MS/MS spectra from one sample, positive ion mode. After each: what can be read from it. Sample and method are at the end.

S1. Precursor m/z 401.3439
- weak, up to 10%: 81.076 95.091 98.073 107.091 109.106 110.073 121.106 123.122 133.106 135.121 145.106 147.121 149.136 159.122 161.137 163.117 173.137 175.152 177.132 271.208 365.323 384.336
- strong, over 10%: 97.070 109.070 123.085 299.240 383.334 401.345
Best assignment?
Ion C27H45O2+, likely [M+H]+ of C27H44O2; structure open. Some main peaks are unassigned, so the spectrum may be mixed. RT = 8.2 min

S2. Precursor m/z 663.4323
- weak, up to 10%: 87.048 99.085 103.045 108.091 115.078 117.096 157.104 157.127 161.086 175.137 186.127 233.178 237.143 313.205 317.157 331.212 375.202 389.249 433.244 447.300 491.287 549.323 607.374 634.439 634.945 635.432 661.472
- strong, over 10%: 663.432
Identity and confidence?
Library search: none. No formula scored well. Neutral losses: C4H8 to 607.374. RT = 8.2 min

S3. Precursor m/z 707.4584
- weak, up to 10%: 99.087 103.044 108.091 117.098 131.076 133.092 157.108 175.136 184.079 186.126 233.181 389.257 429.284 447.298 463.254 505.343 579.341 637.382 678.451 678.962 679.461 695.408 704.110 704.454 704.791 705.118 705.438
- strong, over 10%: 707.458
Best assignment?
Ion formula probably C34H68NaO13+. This scan alone may not settle the call. RT = 8.2 min

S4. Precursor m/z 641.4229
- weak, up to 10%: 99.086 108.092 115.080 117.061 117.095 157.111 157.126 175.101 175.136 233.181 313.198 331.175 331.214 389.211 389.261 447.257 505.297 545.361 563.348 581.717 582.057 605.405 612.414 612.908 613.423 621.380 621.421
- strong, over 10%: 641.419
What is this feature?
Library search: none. No formula scored well. Neutral losses: HF to 621.421, 2 H2O to 605.405. RT = 8.2 min

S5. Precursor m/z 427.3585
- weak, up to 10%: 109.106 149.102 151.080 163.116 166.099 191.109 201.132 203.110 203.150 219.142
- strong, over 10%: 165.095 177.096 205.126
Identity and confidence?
Ion formula C29H47O2+; adduct and structure open. This scan alone may not settle the call. Some main peaks are unassigned, so the spectrum may be mixed. RT = 8.3 min

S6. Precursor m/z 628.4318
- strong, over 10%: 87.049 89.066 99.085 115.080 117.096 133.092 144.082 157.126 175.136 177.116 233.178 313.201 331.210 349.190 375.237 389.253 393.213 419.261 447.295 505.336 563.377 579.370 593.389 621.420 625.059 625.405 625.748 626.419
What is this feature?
Reads as siloxane background ion. This scan alone may not settle the call. RT = 9.0 min

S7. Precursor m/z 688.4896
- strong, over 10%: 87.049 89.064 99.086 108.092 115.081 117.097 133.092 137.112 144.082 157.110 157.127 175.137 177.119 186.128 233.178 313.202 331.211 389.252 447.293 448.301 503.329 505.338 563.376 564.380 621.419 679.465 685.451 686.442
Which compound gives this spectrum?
Ion formula probably C33H70NO13+. This spectrum alone may not be enough to confirm it. Some main peaks are unassigned, so the spectrum may be mixed. RT = 9.0 min

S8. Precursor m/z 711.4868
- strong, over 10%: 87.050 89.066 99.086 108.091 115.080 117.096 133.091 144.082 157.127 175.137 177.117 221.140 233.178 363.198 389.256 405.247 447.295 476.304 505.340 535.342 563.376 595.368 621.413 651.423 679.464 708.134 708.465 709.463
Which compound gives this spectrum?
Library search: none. No formula scored well. Neutral losses: CH4O to 679.464. Fragments with one fitting formula: 144.082 C10H10N+. RT = 9.2 min

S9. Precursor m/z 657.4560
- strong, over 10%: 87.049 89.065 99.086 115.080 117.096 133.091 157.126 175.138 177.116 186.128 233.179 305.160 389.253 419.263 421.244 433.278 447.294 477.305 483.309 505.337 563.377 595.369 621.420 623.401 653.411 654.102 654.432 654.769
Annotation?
Ion formula probably C34H66NaO10+. This spectrum alone may not be enough to confirm it. Some main peaks are unassigned, so the spectrum may be mixed. RT = 9.6 min

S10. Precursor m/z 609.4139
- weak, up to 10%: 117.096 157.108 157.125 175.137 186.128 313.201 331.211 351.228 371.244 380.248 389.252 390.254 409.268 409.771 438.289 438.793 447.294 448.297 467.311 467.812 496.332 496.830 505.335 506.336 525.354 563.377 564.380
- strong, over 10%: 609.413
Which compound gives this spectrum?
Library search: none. No formula scored well. Neutral losses: C2H6O to 563.377. Fragments with one fitting formula: 157.125 C9H17O2+. RT = 10.2 min

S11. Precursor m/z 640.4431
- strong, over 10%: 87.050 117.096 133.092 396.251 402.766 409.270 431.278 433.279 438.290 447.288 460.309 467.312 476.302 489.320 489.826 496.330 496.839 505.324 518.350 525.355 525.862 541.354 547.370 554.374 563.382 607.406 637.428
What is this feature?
Ion formula probably C35H62NO9+. RT = 11.5 min.
Annotated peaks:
  563.382 C32H53NO7+•
  554.374 C30H52NO8+ (loss of C5H10O)
  547.370 C32H51O7+ (loss of C3H11NO2)
  541.354 C33H49O6+ (loss of C2H13NO3)
  496.330 C27H46NO7+
  438.290 C24H40NO6+
  433.279 C22H41O8+
  396.251 C22H36O6+•

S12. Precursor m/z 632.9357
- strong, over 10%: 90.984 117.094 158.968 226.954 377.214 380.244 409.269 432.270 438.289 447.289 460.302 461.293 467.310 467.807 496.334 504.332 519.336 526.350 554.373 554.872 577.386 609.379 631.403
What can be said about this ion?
Reads as inorganic or metal-containing ion. This scan alone may not settle the call. RT = 11.9 min

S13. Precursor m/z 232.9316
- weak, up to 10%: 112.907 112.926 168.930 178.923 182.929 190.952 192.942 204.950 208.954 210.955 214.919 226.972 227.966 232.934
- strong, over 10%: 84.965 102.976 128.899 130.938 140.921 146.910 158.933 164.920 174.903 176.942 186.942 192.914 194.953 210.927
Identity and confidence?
Reads as inorganic or metal-containing ion. RT = 12.5 min

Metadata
Sample origin: Mus musculus
Instrument: impact
Study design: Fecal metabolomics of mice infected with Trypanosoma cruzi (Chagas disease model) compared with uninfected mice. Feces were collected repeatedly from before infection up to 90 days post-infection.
Sample: latitude and longitude as deposited: 32.84 N, 117.26 W; material: feces; health: Chagas disease (infected); treatment: Trypanosoma cruzi infection (CL+Luc); method: LC-MS C18 positive ESI, maXis Impact; infection phase: post; time: day 14 post-infection; extract: 50% methanol
MassIVE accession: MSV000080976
